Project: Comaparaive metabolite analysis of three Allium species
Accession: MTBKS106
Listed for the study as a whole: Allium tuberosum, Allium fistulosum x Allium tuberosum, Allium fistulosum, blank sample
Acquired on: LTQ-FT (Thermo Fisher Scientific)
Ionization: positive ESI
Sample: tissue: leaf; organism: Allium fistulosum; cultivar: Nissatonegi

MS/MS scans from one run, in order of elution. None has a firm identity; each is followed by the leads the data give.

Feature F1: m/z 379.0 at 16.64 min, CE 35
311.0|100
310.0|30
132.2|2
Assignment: Likely inorganic or metal-containing ion. A better scan would help confirm this.

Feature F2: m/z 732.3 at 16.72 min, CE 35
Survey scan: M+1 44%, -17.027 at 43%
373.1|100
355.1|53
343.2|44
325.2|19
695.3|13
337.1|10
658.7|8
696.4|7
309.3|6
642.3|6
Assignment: Best ion formula, uncertain: C32H46NO18+.

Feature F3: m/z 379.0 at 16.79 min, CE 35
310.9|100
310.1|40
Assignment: Likely inorganic or metal-containing ion. A better scan would help confirm this.

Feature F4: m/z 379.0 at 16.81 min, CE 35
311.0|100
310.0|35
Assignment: Likely inorganic or metal-containing ion. A better scan would help confirm this.

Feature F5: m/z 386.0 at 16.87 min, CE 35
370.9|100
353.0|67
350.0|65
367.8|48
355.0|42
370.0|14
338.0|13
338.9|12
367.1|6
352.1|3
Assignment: Likely inorganic or metal-containing ion. A better scan would help confirm this.

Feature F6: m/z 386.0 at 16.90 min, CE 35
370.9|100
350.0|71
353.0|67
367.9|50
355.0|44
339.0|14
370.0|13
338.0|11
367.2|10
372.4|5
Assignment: Likely inorganic or metal-containing ion.

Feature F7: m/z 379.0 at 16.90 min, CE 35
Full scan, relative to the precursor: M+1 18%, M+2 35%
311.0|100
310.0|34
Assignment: Likely inorganic or metal-containing ion. A better scan would help confirm this.

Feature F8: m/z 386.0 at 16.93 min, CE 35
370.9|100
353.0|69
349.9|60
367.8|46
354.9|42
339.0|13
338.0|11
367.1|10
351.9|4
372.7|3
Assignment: Likely inorganic or metal-containing ion.
